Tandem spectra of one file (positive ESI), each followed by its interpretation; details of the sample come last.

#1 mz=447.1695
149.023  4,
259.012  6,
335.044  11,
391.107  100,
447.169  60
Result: Candidate ion formulas, none certain: C21H27N4O5S+, score 0.53. If right, neutral C21H26N4O5S, [M+H]+. Under C21H27N4O5S+: assigned ions: 391.107 C17H19N4O5S+, 335.044 C13H11N4O5S+, 259.012 C7H7N4O5S+. Mass differences fit C4H8 to 391.107. RT = 8.7 min

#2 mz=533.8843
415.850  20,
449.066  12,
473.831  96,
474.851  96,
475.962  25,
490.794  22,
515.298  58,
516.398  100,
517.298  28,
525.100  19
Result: Reads as inorganic or metal-containing ion. This scan alone may not settle the call. Confidence 0.78. RT = 8.9 min

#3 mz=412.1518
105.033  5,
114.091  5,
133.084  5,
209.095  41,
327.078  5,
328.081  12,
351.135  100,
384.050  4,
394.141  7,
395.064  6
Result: Candidate ion formulas, none certain: C21H22N3O6+, score 0.08. RT = 9.0 min

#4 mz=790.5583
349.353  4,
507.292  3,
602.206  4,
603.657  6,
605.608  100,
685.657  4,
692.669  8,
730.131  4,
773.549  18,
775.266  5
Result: Ion formula probably C42H81NO10P+. Confidence 0.53. RT = 9.4 min

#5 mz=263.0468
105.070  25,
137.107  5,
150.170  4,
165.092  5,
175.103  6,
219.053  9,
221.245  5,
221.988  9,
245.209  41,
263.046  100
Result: Small ions: 105.070 C8H9+. RT = 10.3 min

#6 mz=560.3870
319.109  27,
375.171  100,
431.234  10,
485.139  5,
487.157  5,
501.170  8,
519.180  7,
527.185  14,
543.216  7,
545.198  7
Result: Candidate ion formulas, none certain: C33H55NO4P+, score 0.15. RT = 11.5 min

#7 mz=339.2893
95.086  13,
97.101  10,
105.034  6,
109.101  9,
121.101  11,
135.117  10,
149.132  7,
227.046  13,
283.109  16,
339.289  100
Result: The ion is C21H39O3+. Confidence 1.00. RT = 11.7 min.
Peaks:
95.086 C7H11+
97.101 C7H13+
105.034 C7H5O+
109.101 C8H13+
121.101 C9H13+
135.117 C10H15+
149.132 C11H17+ (C10H22O3 lost)
339.289 C21H39O3+ (precursor)

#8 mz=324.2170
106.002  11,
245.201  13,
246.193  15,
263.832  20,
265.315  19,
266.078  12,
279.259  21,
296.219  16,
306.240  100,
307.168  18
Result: Ion formula probably C18H30NO4+. This scan alone may not settle the call. Much of the strong signal is not assigned to this ion. RT = 12.9 min

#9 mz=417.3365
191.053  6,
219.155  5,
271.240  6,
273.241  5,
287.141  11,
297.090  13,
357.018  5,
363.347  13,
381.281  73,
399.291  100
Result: Ion formula probably C27H45O3+. Much of the strong signal is not assigned to this ion. RT = 13.1 min

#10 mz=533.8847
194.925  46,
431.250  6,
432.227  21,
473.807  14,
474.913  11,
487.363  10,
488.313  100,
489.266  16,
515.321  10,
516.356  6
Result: Reads as inorganic or metal-containing ion. This scan alone may not settle the call. Confidence 0.78. RT = 14.2 min

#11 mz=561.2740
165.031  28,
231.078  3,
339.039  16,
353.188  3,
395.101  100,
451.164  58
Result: Candidate ion formulas, none certain: C27H47O8P2+, score 0.31; C32H43NaO5P+, score 0.08. RT = 14.8 min

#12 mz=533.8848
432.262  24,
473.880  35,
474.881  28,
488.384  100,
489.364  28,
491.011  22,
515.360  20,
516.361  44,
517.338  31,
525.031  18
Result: Reads as inorganic or metal-containing ion. This scan alone may not settle the call. Confidence 0.78. RT = 15.6 min

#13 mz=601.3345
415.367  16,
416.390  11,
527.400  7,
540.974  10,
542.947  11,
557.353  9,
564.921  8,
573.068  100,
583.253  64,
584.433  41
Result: The ion is C27H54O12P+. Another ion of the same compound would help confirm this. Much of the strong signal is not assigned to this ion. RT = 15.7 min

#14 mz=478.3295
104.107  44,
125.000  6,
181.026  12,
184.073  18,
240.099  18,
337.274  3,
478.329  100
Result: Candidate ion formulas, none certain: C24H49NO6P+, score 0.83. If right, neutral C24H48NO6P, [M+H]+. Under C24H49NO6P+: fragments: 337.274 C21H37O3+, 240.099 C8H19NO5P+, 184.073 C5H15NO4P+, 181.026 C5H10O5P+, 125.000 C2H6O4P+, 104.107 C5H14NO+. RT = 16.0 min

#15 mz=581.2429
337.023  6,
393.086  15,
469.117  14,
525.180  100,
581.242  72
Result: Candidate ion formulas, none certain: C25H41O15+, score 0.84. If right, neutral C25H40O15, [M+H]+. Under C25H41O15+: fragments: 525.180 C21H33O15+, 469.117 C17H25O15+, 393.086 C11H21O15+, 337.023 C7H13O15+. Mass differences fit C4H8 to 525.180. RT = 16.3 min

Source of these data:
Organism: Homo sapiens
Acquired on: LTQ Orbitrap Velos
Study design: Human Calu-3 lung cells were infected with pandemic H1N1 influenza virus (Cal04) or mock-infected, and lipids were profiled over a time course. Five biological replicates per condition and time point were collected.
Run details: time: 48 h; strain: Calu-3; extract: MPLEx chloroform/methanol, organic phase (lipids); treatment: mock infection; material: cultured lung cells, lipid extract; method: lipidomics LC-MS/MS, positive mode, C18 column, LTQ Orbitrap Velos
Title: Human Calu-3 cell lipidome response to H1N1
